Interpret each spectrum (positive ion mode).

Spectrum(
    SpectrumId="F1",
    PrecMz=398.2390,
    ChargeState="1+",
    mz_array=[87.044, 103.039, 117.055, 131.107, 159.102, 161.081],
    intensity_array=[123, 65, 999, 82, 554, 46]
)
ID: Likely formula C17H32O9 ([M+NH4]+, ion C17H36NO9+). This scan alone may not settle the call. Confidence 0.84. Elutes at 7.5 min.

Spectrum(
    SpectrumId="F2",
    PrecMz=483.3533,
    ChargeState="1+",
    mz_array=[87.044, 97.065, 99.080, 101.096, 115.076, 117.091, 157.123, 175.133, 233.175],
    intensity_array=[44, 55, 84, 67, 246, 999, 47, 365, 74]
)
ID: Likely PPG (8), CC(O)COC(C)COC(C)COC(C)COC(C)COC(C)COC(C)COC(C)CO or a close isomer (C24H50O9, [M+H]+). Confidence 0.89. Elutes at 7.5 min.
Candidates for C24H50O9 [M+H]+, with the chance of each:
PPG (8), CC(O)COC(C)COC(C)COC(C)COC(C)COC(C)COC(C)COC(C)CO (0.32)
CC(O)COC(C)COC(C)COC(C)COCC(C)OCC(C)OCC(C)OCC(C)O (0.06)
other (0.62)

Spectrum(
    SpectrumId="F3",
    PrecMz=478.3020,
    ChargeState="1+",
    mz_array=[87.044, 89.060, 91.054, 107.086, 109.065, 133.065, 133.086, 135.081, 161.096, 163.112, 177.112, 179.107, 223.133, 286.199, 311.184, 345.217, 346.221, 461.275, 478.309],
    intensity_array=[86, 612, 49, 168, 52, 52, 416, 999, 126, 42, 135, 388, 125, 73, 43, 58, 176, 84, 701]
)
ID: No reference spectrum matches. Formula: undetermined. Small ions: 135.081 C9H11O+, 109.065 C7H9O+, 107.086 C8H11+, 89.060 C4H9O2+, 87.044 C4H7O2+. Often a marker: 89.060 (polyethylene glycol unit); isomers are possible. Elutes at 7.5 min.

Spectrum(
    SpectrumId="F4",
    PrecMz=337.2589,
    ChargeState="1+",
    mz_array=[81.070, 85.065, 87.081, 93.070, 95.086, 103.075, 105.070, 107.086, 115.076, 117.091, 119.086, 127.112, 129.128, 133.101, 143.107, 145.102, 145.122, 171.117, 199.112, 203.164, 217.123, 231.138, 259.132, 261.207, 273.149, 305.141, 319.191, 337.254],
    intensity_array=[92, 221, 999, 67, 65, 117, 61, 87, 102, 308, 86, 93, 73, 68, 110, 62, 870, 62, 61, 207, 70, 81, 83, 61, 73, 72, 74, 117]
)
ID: [M+H]+ of C17H36O6; a weak lead is CCOCC(C)OCC(C)OCC(C)OCC(C)OCC(C)O or something close to it. Confidence 0.50. Elutes at 7.6 min.
Candidates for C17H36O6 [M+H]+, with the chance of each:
CCOCC(C)OCC(C)OCC(C)OCC(C)OCC(C)O (0.34)
CCOC(C)COC(C)COC(C)COC(C)COC(C)CO (0.08)
other (0.58)

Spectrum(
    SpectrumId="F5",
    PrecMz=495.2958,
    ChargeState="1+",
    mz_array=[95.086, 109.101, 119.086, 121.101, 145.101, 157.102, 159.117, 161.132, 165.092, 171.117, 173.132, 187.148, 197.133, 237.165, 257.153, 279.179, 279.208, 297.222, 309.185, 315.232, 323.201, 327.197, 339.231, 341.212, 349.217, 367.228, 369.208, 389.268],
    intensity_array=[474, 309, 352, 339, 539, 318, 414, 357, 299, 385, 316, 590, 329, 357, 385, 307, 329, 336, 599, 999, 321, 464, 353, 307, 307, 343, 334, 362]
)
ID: Tentative composition C27H43O8+. The call may need more than this one scan. Confidence 0.58. Elutes at 7.6 min.

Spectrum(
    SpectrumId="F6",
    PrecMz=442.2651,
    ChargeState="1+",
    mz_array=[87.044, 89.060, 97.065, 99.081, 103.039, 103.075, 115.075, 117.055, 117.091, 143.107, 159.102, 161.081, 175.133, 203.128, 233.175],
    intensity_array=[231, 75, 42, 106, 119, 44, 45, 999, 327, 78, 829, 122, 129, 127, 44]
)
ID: Tentative composition C19H40NO10+. Likely class: Carboxylic acids and derivatives. Confidence 0.57. Elutes at 7.6 min.

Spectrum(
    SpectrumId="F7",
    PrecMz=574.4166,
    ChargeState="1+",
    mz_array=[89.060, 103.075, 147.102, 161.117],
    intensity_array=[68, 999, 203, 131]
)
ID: Tentative composition C27H60NO11+. Confidence 0.51. Elutes at 7.6 min.

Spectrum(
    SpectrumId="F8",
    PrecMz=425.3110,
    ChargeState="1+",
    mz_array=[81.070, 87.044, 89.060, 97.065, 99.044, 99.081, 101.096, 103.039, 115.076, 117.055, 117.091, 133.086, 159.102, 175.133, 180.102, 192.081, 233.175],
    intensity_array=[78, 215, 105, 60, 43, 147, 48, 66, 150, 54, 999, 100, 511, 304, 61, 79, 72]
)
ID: Likely PPG (7), CC(O)COC(C)COC(C)COC(C)COC(C)COC(C)COC(C)CO or a close isomer (C21H44O8, [M+H]+). Confidence 0.78. Elutes at 7.6 min.
Candidates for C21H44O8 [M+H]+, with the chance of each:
PPG (7), CC(O)COC(C)COC(C)COC(C)COC(C)COC(C)COC(C)CO (0.29)
CC(O)COCC(C)OCC(C)OCC(C)OCC(C)OCC(C)OCC(C)O (0.05)
OCCCOCCCOCCCOCCCOCCCOCCCOCCCO (0.04)
other (0.62)

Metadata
Source given for the study: environmental samples
Mass spectrometer: Q Exactive
Preparation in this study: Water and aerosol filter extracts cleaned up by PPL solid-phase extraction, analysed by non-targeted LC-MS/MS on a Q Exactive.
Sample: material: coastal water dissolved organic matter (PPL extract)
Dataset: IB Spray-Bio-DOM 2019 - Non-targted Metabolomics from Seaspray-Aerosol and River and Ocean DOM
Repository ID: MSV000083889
